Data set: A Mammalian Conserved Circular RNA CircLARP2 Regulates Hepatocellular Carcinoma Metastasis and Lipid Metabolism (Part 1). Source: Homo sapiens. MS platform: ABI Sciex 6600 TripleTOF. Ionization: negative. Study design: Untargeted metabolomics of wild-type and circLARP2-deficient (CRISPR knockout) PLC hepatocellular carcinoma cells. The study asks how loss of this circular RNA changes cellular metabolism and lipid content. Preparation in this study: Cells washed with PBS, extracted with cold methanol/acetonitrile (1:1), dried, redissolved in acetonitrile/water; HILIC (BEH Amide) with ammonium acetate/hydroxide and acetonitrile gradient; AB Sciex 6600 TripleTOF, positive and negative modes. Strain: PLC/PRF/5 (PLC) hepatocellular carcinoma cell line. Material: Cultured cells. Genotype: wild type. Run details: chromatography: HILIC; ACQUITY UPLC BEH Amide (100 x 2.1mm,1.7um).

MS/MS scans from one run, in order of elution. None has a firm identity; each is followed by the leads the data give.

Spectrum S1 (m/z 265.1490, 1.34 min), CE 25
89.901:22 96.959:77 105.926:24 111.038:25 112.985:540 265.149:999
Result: Reads as inorganic or metal-containing ion. A better scan would help confirm this. The spectrum may be mixed.

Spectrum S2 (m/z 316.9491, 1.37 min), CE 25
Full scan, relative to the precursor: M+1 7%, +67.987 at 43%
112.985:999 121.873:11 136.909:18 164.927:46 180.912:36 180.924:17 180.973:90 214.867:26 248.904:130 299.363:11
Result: Reads as inorganic or metal-containing ion.

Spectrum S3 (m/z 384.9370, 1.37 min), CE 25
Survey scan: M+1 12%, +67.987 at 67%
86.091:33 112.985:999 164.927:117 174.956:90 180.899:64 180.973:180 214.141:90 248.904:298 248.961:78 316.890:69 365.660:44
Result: Reads as inorganic or metal-containing ion.

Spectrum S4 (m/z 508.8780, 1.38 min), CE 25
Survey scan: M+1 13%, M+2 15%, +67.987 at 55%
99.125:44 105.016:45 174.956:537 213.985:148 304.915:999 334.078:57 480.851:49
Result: Reads as inorganic or metal-containing ion.

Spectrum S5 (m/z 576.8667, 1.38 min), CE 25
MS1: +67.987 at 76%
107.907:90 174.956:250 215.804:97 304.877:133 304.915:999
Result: Reads as inorganic or metal-containing ion. A better scan would help confirm this.

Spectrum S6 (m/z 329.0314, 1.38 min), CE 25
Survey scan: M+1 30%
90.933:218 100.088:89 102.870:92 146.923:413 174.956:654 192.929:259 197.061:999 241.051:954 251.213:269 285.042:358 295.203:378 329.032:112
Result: Likely formula C16H10O8 ([M-H]-, ion C16H9O8-).

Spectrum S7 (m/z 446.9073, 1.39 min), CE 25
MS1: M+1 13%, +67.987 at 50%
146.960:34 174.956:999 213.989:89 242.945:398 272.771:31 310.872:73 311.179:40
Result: Reads as inorganic or metal-containing ion.

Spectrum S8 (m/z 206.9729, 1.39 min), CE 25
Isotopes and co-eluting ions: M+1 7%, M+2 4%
98.906:12 118.992:134[C2F5- (C2O4 lost)] 162.983:999[C3F5O2- (CO2 lost)] 206.973:541[C4F5O4- (precursor)]
Result: Best ion formula, uncertain: C4F5O4-.
Candidates for C4HF5O4 [M-H]-, with the chance of each: 2,2,3,3-tetrafluoro-4-fluorooxy-4-oxobutanoic acid, O=C(O)C(F)(F)C(F)(F)C(=O)OF: 6%; O=C(O)OC(=O)C(F)(F)C(F)(F)F (in silico): 5%; not listed: 89%

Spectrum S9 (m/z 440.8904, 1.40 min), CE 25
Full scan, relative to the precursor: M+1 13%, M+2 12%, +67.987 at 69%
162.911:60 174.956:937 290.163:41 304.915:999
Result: Reads as inorganic or metal-containing ion.

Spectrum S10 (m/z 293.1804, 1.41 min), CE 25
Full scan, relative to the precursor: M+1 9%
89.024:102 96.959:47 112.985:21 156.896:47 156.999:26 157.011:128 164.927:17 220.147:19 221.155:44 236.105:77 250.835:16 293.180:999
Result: Likely formula C14H30O4S ([M-H]-, ion C14H29O4S-).

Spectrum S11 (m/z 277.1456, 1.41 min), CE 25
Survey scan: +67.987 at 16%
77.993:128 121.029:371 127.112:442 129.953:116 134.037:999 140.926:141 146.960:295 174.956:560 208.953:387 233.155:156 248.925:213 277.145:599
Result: Tentatively MEHP, CCCCC(CC)COC(=O)c1ccccc1C(=O)O or a related isomer (C16H22O4, [M-H]-).

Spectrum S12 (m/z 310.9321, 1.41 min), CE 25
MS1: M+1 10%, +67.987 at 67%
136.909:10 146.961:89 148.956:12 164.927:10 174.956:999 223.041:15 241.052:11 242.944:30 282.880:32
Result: Reads as inorganic or metal-containing ion.

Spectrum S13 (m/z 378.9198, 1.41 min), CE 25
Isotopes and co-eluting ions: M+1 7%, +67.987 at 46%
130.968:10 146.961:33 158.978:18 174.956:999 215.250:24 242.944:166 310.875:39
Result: Reads as inorganic or metal-containing ion.

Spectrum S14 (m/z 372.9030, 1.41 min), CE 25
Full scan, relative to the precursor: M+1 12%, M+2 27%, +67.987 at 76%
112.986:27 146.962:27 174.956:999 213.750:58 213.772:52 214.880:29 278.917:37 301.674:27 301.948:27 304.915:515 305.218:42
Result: Reads as inorganic or metal-containing ion.

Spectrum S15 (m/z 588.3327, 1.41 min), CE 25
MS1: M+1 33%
149.139:51 303.234:999[C20H31O2-] 382.032:47 528.311:318[C27H47NO7P- (C2H4O2 lost)]
Result: Probably LPC 20:4, C28H50NO7P, as [M+HCOO]-.

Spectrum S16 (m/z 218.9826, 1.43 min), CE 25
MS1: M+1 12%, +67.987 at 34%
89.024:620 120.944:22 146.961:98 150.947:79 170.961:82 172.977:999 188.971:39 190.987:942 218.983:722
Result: Reads as inorganic or metal-containing ion.

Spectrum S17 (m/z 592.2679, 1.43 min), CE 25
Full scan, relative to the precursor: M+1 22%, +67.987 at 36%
127.019:55 131.021:52 175.858:51 196.038:125 214.048:75 229.196:57[C17H25-] 283.245:298[C21H31-] 304.914:103 327.234:999[C22H31O2-] 524.280:625[C27H43NO7P- (CHNaO2 lost)]
Result: A weak lead: LPE 22:6, C27H44NO7P, [M-H+HCOONa]-. Another ion of the same compound would help confirm this.

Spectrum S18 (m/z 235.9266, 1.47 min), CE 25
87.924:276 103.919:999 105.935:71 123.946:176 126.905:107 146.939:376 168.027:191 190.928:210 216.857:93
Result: Reads as inorganic or metal-containing ion.

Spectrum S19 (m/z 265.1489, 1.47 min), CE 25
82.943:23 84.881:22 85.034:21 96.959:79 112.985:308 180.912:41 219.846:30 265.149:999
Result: Best ion formula, uncertain: C12H25O4S-.

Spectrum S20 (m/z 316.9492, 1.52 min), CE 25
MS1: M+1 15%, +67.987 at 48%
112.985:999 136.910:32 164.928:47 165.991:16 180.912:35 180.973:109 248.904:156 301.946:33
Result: Reads as inorganic or metal-containing ion.

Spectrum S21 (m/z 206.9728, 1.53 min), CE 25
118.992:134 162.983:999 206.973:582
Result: Reads as inorganic or metal-containing ion. A better scan would help confirm this.

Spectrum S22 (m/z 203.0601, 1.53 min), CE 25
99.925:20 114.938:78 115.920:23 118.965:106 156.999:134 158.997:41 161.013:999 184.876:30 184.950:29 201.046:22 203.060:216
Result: Formula candidates: C8H12ClN2O2- 0.15. Precursor loses C3H6 to 161.013.

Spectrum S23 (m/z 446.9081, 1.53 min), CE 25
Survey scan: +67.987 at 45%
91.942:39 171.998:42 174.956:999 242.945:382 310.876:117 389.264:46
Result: Reads as inorganic or metal-containing ion.

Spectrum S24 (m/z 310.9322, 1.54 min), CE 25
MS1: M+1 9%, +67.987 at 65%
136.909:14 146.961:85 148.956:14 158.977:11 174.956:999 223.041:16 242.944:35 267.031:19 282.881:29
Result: Reads as inorganic or metal-containing ion.

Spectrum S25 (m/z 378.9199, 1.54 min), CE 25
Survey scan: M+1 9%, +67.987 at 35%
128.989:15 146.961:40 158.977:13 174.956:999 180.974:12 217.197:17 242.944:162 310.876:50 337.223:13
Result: Reads as inorganic or metal-containing ion.

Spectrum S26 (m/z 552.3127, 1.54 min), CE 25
78.958:64[O3P-] 140.011:272[C2H7NO4P-] 196.038:93[C5H11NO5P-] 216.153:29 224.070:55[C7H15NO5P-] 229.197:78[C17H25-] 242.044:260[C6H13NO7P-] 242.077:25 249.187:17 267.233:145[C17H31O2-] 283.244:545[C21H31-] 327.234:999[C22H31O2-] 333.178:17 492.312:46
Result: A weak lead: LPE 24:6, C29H48NO7P, [M-H]-. The spectrum may be mixed.

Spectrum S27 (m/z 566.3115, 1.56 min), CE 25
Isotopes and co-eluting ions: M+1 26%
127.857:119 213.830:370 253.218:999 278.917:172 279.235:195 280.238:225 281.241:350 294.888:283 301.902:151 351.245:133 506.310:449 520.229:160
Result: Best ion formula, uncertain: C26H49NO10P-.

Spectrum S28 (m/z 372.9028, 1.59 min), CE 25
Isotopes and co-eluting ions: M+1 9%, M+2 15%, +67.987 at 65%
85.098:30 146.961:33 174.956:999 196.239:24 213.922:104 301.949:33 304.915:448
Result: Reads as inorganic or metal-containing ion.

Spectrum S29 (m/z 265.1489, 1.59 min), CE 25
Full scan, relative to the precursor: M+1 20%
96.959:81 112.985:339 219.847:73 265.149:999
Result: Best ion formula, uncertain: C12H25O4S-.
